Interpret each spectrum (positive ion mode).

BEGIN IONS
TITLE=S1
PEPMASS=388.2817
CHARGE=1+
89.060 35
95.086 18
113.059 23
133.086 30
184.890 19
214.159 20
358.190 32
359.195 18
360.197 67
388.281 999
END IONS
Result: Fragments with one fitting formula: 133.086 C6H13O3+, 113.059 C6H9O2+, 89.060 C4H9O2+. Often a marker: 133.086 (polyethylene glycol unit), 89.060 (polyethylene glycol unit); isomers are possible. Retention time: 660 s.

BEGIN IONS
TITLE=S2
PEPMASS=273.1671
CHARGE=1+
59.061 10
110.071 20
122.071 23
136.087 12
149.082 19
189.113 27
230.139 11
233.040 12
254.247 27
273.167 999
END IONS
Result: Ion formula probably C12H26NaO5+. Another ion of the same compound would help confirm this. Retention time: 660 s.

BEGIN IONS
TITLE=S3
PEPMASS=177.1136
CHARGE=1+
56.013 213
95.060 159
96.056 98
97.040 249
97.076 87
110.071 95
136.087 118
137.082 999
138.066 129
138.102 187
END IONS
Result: Ion formula probably C9H13N4+. Another ion of the same compound would help confirm this. (p = 0.77). Retention time: 661 s.
Peak formulas, by exact mass: 95.060 C5H7N2+ | 96.056 C4H6N3+ | 97.076 C5H9N2+ | 110.071 C5H8N3+ | 136.087 C7H10N3+ | 137.082 C6H9N4+ | 138.102 C7H12N3+

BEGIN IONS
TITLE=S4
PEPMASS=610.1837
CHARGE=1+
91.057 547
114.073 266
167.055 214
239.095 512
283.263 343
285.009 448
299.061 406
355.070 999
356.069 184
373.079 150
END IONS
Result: Reads as siloxane background ion. (p = 0.95). Retention time: 662 s.

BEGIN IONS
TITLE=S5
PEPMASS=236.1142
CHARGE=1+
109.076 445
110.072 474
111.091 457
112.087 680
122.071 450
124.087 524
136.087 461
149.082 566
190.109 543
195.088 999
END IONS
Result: Mass differences fit CH2O2 to 190.109. Candidate ion formulas, none certain: C10H14N5O2+ (score 0.87, explains 91%). Assuming C10H14N5O2+: main product ions: 195.088 C8H11N4O2+, 190.109 C9H12N5+, 149.082 C7H9N4+, 136.087 C7H10N3+, 124.087 C6H10N3+, 122.071 C6H8N3+, 112.087 C5H10N3+, 111.091 C6H11N2+, 110.072 C5H8N3+, 109.076 C6H9N2+. Retention time: 662 s.

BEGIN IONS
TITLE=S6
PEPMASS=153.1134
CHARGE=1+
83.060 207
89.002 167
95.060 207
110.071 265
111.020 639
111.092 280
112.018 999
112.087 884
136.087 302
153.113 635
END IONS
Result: Composition C7H13N4+; not identified further. (p = 0.97). Retention time: 663 s.
Peak formulas, by exact mass: 83.060 C4H7N2+ | 95.060 C5H7N2+ | 110.071 C5H8N3+ | 111.092 C6H11N2+ | 112.087 C5H10N3+ | 136.087 C7H10N3+ | 153.113 C7H13N4+ precursor

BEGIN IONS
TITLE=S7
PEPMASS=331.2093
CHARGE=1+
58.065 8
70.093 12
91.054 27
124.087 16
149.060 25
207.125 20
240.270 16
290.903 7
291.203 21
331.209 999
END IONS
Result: Fragments with one fitting formula: 124.087 C6H10N3+, 91.054 C7H7+, 58.065 C3H8N+. Often a marker: 91.054 (benzyl or tropylium); isomers are possible. Retention time: 664 s.

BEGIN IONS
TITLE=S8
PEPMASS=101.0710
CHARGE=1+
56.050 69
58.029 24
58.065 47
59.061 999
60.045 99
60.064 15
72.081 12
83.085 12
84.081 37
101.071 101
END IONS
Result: C4H9N2O+; most likely C4H8N2O as [M+H]+. No structure assigned. (p = 0.80). Retention time: 665 s.
Peak formulas, by exact mass: 56.050 C3H6N+ | 58.065 C3H8N+ | 59.061 C2H7N2+ | 60.045 C2H6NO+ | 101.071 C4H9N2O+ precursor

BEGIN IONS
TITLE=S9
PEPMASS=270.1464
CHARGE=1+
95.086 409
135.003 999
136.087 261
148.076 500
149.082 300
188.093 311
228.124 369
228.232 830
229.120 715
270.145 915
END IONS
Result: Fragments with one fitting formula: 149.082 C7H9N4+, 136.087 C7H10N3+, 95.086 C7H11+. Retention time: 666 s.

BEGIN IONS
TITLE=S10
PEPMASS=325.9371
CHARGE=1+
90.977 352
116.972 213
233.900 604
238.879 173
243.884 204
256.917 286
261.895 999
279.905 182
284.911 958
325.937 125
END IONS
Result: Reads as inorganic or metal-containing ion. (p = 0.80). Retention time: 666 s.

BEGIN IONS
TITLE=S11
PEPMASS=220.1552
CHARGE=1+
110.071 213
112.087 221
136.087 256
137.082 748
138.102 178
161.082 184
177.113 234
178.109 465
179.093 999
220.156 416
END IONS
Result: Ion formula probably C11H18N5+. (p = 0.52). Retention time: 667 s.
Peak formulas, by exact mass: 110.071 C5H8N3+ | 112.087 C5H10N3+ | 136.087 C7H10N3+ | 137.082 C6H9N4+ | 138.102 C7H12N3+ | 161.082 C8H9N4+ | 178.109 C8H12N5+ | 220.156 C11H18N5+ precursor

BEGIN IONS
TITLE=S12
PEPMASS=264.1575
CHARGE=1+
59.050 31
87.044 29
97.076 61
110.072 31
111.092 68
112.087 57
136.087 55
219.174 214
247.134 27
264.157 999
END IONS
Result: Fragments with one fitting formula: 112.087 C5H10N3+, 111.092 C6H11N2+, 97.076 C5H9N2+, 87.044 C4H7O2+, 59.050 C3H7O+. Retention time: 667 s.

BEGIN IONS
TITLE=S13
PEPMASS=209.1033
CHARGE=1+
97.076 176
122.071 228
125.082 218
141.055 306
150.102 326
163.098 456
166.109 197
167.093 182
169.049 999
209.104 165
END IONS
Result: Ion formula probably C9H13N4O2+. A better scan would help confirm this. (p = 0.76). Retention time: 668 s.
Peak formulas, by exact mass: 97.076 C5H9N2+ | 122.071 C6H8N3+ | 125.082 C5H9N4+ | 150.102 C8H12N3+ | 163.098 C8H11N4+ | 167.093 C7H11N4O+ | 209.104 C9H13N4O2+ precursor

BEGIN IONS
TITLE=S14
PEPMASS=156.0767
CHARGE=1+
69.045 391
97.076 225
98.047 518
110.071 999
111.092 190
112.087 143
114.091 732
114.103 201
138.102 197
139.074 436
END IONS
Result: [M+H]+ of C6H9N3O2; best candidate, uncertain: histidine, NC(Cc1c[nH]cn1)C(=O)O. (p = 0.56). Retention time: 671 s.
Peak formulas, by exact mass: 69.045 C3H5N2+ | 97.076 C5H9N2+ | 110.071 C5H8N3+ | 112.087 C5H10N3+ | 139.074 C6H9N3O+•
Ranked candidates for C6H9N3O2 [M+H]+: histidine, NC(Cc1c[nH]cn1)C(=O)O: 0.56 | other: 0.44

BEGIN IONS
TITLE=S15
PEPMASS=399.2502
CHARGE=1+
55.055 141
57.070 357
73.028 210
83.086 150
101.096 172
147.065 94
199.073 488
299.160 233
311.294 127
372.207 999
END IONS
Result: Tri(butoxyethyl)phosphate, CCCCOCCOP(=O)(OCCOCCCC)OCCOCCCC; C18H39O7P, [M+H]+. No standard was run. (p = 0.93). Retention time: 671 s.
Peak formulas, by exact mass: 55.055 C4H7+ | 57.070 C4H9+ | 73.028 C3H5O2+ | 83.086 C6H11+ | 101.096 C6H13O+ | 147.065 C6H11O4+ | 199.073 C6H16O5P+
Ranked candidates for C18H39O7P [M+H]+: Tri(butoxyethyl)phosphate, CCCCOCCOP(=O)(OCCOCCCC)OCCOCCCC: 0.93 | other: 0.07

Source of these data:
Acquired on: Q Exactive
Run type: pooled QC
Method: C18 positive ESI Q Exactive Plus
Data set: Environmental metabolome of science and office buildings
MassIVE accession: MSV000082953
